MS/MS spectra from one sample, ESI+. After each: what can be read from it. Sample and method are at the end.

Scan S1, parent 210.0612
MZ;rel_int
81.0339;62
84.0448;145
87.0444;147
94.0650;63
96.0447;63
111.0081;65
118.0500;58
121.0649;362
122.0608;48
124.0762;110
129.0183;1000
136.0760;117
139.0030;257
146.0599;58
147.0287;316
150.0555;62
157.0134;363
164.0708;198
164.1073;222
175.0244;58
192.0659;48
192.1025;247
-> Best ion formula, uncertain: C6H12NO7+. This scan alone may not settle the call. Eluted at 4.9 min.
Annotated peaks: 81.0339: C5H5O+ (loss of CH7NO6); 87.0444: C4H7O2+ (loss of C2H5NO5); 111.0081: C5H3O3+ (loss of CH9NO4); 129.0183: C5H5O4+ (loss of CH7NO3); 147.0287: C5H7O5+ (loss of CH5NO2); 157.0134: C6H5O5+ (loss of 2 H2O + NH3); 175.0244: C6H7O6+ (loss of H2O + NH3)
Ranked candidates: 29% Citric acid, O=C(O)CC(O)(CC(=O)O)C(=O)O as [M+NH4]+; 4% 6-amino-2,3,4,5-tetrahydroxy-6-oxohexanoic acid, NC(=O)C(O)C(O)C(O)C(O)C(=O)O as [M+H]+; 3% 2-amino-2,4,5-trihydroxyhexanedioic acid, NC(O)(CC(O)C(O)C(=O)O)C(=O)O as [M+H]+; 3% Glucaro-1,4-lactone, O=C1OC(C(O)C(=O)O)C(O)C1O as [M+NH4]+; 61% not listed

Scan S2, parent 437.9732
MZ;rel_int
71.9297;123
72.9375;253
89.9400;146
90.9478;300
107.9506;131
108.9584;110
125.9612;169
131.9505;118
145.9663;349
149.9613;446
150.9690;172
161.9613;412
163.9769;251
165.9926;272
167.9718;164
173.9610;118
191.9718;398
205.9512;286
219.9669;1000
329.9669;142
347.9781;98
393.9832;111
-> Reads as inorganic or metal-containing ion. Eluted at 4.9 min.

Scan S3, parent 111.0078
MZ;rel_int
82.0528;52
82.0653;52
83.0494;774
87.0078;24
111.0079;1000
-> Composition C5H3O3+; not identified further. Possibly formed in the source. Eluted at 4.9 min.

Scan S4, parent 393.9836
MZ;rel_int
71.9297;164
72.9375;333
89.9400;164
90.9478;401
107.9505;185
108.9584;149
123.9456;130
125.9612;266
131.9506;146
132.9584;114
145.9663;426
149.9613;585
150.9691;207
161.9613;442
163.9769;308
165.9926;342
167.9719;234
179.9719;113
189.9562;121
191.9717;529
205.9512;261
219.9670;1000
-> Reads as inorganic or metal-containing ion. Eluted at 4.9 min.

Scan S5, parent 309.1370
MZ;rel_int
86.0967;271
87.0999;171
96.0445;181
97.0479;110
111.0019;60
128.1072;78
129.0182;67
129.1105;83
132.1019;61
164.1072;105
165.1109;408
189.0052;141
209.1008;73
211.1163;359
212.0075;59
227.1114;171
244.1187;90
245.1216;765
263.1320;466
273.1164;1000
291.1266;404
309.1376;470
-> Best ion formula, uncertain: C12H22NO8+. What was isolated is the M+1 isotope of that ion. Eluted at 4.9 min.

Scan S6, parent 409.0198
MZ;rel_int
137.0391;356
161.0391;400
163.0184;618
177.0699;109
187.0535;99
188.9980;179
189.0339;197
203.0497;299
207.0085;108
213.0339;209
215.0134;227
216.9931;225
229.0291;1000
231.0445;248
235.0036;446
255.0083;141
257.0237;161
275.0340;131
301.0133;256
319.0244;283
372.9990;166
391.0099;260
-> Reads as metal adduct ion. Eluted at 4.9 min.

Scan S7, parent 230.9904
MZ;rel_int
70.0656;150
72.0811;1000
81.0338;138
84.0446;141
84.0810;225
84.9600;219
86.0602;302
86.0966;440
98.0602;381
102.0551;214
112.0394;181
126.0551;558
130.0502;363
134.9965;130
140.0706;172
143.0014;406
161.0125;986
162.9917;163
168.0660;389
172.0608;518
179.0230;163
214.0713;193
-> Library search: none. No confident formula. Eluted at 4.9 min.

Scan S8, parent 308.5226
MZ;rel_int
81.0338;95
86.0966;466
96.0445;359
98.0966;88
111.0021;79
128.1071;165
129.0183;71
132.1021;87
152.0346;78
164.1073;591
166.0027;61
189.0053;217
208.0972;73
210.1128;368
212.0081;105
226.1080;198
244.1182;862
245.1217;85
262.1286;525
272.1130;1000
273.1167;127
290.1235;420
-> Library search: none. No confident formula. Fragments with one fitting formula: 98.0966 C6H12N+, 96.0445 C5H6NO+, 86.0966 C5H12N+, 81.0338 C5H5O+. Often a marker: 86.0966 (leucine or isoleucine immonium); isomers are possible. Eluted at 4.9 min.

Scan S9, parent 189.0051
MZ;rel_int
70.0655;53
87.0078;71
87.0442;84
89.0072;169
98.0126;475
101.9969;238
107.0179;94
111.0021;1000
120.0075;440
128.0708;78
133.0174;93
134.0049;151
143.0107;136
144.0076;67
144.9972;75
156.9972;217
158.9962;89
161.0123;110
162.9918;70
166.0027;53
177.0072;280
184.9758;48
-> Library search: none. No confident formula. Fragments with one fitting formula: 87.0078 C3H3O3+. Eluted at 4.9 min.

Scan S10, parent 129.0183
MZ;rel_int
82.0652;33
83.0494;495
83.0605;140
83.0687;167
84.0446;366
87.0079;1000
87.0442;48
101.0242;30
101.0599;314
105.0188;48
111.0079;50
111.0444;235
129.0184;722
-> Best ion formula, uncertain: C5H5O4+. Possibly formed in the source. Eluted at 5.0 min.

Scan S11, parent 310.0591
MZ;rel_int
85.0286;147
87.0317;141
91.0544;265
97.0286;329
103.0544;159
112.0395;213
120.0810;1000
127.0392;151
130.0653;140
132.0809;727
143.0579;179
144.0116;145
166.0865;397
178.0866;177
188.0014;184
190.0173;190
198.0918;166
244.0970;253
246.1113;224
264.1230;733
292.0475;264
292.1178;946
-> Best ion formula, uncertain: C10H16NO8S+. Another ion of the same compound would help confirm this. Eluted at 5.0 min.
Annotated peaks: 85.0286: C4H5O2+; 91.0544: C7H7+; 97.0286: C5H5O2+; 103.0544: C8H7+; 112.0395: C5H6NO2+ (loss of C5H10O6S); 120.0810: C8H10N+ (loss of C2H6O8S); 127.0392: C6H7O3+ (loss of C4H9NO5S); 130.0653: C9H8N+ (loss of CH8O8S); 132.0809: C9H10N+ (loss of CH6O8S); 144.0116: C5H6NO2S+ (loss of C5H10O6); 166.0865: C9H12NO2+ (loss of CH4O6S); 188.0014: C6H6NO4S+ (loss of C4H10O4); 190.0173: C6H8NO4S+ (loss of C4H8O4)

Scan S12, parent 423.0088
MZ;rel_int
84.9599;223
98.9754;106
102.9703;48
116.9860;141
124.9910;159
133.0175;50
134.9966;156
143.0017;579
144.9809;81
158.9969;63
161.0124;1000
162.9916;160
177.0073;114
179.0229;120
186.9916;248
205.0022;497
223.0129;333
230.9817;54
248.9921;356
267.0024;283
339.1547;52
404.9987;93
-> Reads as metal adduct ion. Eluted at 5.0 min.

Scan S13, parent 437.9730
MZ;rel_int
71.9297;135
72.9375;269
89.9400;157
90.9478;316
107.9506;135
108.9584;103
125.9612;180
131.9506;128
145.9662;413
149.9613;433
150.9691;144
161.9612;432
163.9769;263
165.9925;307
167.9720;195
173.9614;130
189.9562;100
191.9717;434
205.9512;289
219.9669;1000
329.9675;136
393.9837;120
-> Reads as inorganic or metal-containing ion. Eluted at 5.0 min.

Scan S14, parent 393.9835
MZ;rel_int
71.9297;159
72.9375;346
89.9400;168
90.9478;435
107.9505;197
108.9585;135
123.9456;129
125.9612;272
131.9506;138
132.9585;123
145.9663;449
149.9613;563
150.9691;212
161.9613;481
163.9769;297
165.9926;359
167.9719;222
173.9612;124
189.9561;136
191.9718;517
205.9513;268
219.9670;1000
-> Reads as inorganic or metal-containing ion. Eluted at 5.0 min.

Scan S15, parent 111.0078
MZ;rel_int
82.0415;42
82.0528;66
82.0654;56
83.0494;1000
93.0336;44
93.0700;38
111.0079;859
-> Composition C5H3O3+; not identified further. Possibly formed in the source. Eluted at 5.0 min.

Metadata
Sample origin: Solanum lycopersicum
Instrument: Q Exactive
Preparation in this study: Extraction with methanol-water (1:1), amitriptyline internal standard, Scherzo column, Q Exactive, positive electrospray ionization.
Run details: material: Core; extract: methanol-water (1:1); method: Scherzo column, positive ESI, Q Exactive
Title: Tomato Endophyte Positive Mode
